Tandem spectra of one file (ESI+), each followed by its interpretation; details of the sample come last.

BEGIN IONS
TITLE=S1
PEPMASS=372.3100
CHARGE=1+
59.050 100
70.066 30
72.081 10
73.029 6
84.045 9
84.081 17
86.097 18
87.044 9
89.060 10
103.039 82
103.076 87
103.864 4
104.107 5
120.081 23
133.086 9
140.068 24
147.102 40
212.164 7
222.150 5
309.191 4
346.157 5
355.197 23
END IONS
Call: Ion formula probably C21H42NO4+. Retention time: 193 s.
Annotated peaks: 59.050 C3H7O+; 70.066 C4H8N+; 72.081 C4H10N+; 73.029 C3H5O2+; 84.045 C4H6NO+; 84.081 C5H10N+; 86.097 C5H12N+; 87.044 C4H7O2+; 103.039 C4H7O3+; 103.076 C5H11O2+; 104.107 C5H14NO+; 120.081 C8H10N+; 147.102 C7H15O3+; 212.164 C12H22NO2+

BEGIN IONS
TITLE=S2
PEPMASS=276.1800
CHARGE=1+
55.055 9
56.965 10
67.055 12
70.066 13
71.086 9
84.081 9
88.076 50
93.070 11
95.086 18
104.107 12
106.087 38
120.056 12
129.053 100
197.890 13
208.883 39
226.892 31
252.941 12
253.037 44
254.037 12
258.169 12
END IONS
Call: Ion formula probably C13H26NO5+. A better scan would help confirm this. Some main peaks are unassigned, so the spectrum may be mixed. Retention time: 194 s.

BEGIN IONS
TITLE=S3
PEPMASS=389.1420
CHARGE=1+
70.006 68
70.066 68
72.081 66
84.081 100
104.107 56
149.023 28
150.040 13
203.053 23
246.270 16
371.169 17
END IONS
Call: Small ions: 104.107 C5H14NO+, 84.081 C5H10N+, 72.081 C4H10N+, 70.066 C4H8N+. Commonly read as 104.107 (choline), 84.081 (lysine or pipecolate immonium), 70.066 (proline immonium), though other structures fit. Retention time: 194 s.

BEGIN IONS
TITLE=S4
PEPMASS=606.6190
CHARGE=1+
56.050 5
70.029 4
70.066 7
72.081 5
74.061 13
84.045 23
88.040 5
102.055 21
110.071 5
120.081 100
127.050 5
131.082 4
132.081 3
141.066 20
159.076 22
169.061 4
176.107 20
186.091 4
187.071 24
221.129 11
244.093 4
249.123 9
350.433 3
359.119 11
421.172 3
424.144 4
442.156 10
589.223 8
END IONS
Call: Small ions: 102.055 C4H8NO2+, 84.045 C4H6NO+, 74.061 C3H8NO+, 70.066 C4H8N+. Commonly read as 84.045 (glutamate or glutamine fragment), though other structures fit. Candidate ion formulas, none certain: C40H80NO2+ 0.39. Retention time: 194 s.

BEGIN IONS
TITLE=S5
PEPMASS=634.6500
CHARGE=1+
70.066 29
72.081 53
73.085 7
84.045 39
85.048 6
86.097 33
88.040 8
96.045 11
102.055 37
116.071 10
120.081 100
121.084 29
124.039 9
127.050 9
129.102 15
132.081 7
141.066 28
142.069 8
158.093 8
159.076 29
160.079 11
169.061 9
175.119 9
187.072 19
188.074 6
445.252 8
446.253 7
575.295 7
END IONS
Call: Small ions: 116.071 C5H10NO2+, 102.055 C4H8NO2+, 88.040 C3H6NO2+, 86.097 C5H12N+, 84.045 C4H6NO+, 72.081 C4H10N+, 70.066 C4H8N+. Commonly read as 86.097 (leucine or isoleucine immonium), 84.045 (glutamate or glutamine fragment), 70.066 (proline immonium), though other structures fit. Candidate ion formulas, none certain: C42H84NO2+ 0.33. Retention time: 194 s.

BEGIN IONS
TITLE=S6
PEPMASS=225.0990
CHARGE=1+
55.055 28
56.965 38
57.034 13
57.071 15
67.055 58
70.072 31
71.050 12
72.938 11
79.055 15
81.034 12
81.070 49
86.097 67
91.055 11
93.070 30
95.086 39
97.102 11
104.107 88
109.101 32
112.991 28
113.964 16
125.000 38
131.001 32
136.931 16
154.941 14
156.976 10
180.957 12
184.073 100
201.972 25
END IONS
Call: Small ions: 104.107 C5H14NO+, 95.086 C7H11+, 93.070 C7H9+, 91.055 C7H7+, 86.097 C5H12N+, 81.070 C6H9+, 79.055 C6H7+, 67.055 C5H7+, 57.071 C4H9+, 57.034 C3H5O+, 55.055 C4H7+. Commonly read as 104.107 (choline), though other structures fit. Retention time: 194 s.

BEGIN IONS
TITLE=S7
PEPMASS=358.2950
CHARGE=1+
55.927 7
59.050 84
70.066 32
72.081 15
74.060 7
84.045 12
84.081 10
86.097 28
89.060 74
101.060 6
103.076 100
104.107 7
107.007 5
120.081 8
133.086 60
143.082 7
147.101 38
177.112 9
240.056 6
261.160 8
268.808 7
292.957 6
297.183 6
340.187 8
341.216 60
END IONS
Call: Ion formula probably C20H40NO4+. Retention time: 195 s.
Annotated peaks: 59.050 C3H7O+; 70.066 C4H8N+; 72.081 C4H10N+; 74.060 C3H8NO+; 84.045 C4H6NO+; 84.081 C5H10N+; 86.097 C5H12N+; 101.060 C5H9O2+; 103.076 C5H11O2+; 104.107 C5H14NO+; 120.081 C8H10N+; 147.101 C7H15O3+

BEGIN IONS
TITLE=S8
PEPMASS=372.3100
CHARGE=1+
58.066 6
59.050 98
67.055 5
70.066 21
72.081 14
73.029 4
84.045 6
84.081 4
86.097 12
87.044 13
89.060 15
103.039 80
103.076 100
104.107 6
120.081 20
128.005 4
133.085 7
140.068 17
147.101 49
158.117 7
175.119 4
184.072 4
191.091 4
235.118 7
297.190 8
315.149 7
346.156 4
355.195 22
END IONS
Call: Ion formula probably C21H42NO4+. Retention time: 195 s.
Annotated peaks: 58.066 C3H8N+; 59.050 C3H7O+; 67.055 C5H7+; 70.066 C4H8N+; 72.081 C4H10N+; 84.045 C4H6NO+; 86.097 C5H12N+; 87.044 C4H7O2+; 103.039 C4H7O3+; 103.076 C5H11O2+; 104.107 C5H14NO+; 120.081 C8H10N+; 147.101 C7H15O3+; 158.117 C8H16NO2+

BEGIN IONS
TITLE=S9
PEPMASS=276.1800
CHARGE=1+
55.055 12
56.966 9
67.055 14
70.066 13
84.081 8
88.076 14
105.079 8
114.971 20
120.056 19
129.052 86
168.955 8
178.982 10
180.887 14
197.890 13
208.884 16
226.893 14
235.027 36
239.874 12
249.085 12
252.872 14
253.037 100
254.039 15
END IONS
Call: Ion formula probably C13H26NO5+. A better scan would help confirm this. Some main peaks are unassigned, so the spectrum may be mixed. Retention time: 195 s.

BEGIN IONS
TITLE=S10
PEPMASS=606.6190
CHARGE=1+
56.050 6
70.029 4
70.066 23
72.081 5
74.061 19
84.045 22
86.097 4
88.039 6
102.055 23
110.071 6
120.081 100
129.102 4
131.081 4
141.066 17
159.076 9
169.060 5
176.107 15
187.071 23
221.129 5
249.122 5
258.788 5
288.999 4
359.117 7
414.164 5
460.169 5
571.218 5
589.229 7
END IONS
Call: Candidate ion formulas, none certain: C40H80NO2+ 0.64. Under C40H80NO2+: assigned ions: 120.081 C8H10N+, 102.055 C4H8NO2+, 88.039 C3H6NO2+, 86.097 C5H12N+, 84.045 C4H6NO+, 74.061 C3H8NO+, 72.081 C4H10N+, 70.066 C4H8N+, 56.050 C3H6N+. Retention time: 196 s.

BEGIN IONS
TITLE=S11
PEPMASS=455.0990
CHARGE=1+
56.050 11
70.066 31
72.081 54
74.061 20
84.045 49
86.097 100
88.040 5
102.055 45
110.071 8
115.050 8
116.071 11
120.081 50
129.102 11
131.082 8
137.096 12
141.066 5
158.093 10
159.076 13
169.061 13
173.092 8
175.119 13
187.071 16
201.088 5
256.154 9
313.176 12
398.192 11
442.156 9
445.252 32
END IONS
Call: Small ions: 116.071 C5H10NO2+, 102.055 C4H8NO2+, 86.097 C5H12N+, 84.045 C4H6NO+, 74.061 C3H8NO+, 72.081 C4H10N+, 70.066 C4H8N+, 56.050 C3H6N+. Commonly read as 86.097 (leucine or isoleucine immonium), 84.045 (glutamate or glutamine fragment), 70.066 (proline immonium), though other structures fit. Retention time: 196 s.

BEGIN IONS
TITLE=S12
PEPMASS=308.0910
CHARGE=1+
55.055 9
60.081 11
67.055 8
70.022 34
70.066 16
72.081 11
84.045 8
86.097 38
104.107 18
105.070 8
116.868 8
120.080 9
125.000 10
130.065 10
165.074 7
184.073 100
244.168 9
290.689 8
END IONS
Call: Small ions: 105.070 C8H9+, 104.107 C5H14NO+, 86.097 C5H12N+, 84.045 C4H6NO+, 72.081 C4H10N+, 70.066 C4H8N+, 67.055 C5H7+, 60.081 C3H10N+, 55.055 C4H7+. Commonly read as 104.107 (choline), 70.066 (proline immonium), though other structures fit. Retention time: 196 s.

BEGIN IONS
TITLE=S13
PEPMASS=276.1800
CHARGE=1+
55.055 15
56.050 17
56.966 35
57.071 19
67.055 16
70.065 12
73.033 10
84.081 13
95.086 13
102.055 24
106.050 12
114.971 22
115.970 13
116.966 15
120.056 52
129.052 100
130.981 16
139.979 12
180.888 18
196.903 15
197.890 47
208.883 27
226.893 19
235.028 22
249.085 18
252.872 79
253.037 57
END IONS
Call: Small ions: 106.050 C3H8NO3+, 102.055 C4H8NO2+, 95.086 C7H11+, 84.081 C5H10N+, 70.065 C4H8N+, 67.055 C5H7+, 57.071 C4H9+, 56.050 C3H6N+, 55.055 C4H7+. Retention time: 197 s.

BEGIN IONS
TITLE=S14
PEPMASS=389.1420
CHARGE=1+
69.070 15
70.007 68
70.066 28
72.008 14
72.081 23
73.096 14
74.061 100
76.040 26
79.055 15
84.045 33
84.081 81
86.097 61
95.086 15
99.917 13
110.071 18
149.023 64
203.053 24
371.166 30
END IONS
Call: Small ions: 95.086 C7H11+, 86.097 C5H12N+, 84.081 C5H10N+, 84.045 C4H6NO+, 79.055 C6H7+, 76.040 C2H6NO2+, 74.061 C3H8NO+, 72.081 C4H10N+, 72.008 C2H2NO2+, 70.066 C4H8N+, 69.070 C5H9+. Commonly read as 86.097 (leucine or isoleucine immonium), 84.081 (lysine or pipecolate immonium), 84.045 (glutamate or glutamine fragment), though other structures fit. Retention time: 197 s.

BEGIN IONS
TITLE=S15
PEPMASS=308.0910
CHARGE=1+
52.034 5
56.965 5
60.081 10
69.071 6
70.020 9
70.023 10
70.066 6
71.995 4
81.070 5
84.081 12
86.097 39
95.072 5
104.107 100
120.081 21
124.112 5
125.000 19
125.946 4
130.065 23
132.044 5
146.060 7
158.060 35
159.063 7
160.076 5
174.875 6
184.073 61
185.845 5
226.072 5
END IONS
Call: Small ions: 130.065 C9H8N+, 104.107 C5H14NO+, 86.097 C5H12N+, 84.081 C5H10N+, 81.070 C6H9+, 70.066 C4H8N+, 69.071 C5H9+, 60.081 C3H10N+. Commonly read as 130.065 (indole methylene), 104.107 (choline), though other structures fit. Candidate ion formulas, none certain: C10H18N3O6S+ 0.18. Retention time: 198 s.

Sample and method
Sample origin: Papio
Instrument: Q Exactive
Preparation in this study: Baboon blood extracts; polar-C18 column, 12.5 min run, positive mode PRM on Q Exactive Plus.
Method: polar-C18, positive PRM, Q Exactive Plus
Material: blood
Title: Massive UTEP BB Pos PRM 04192019
Repository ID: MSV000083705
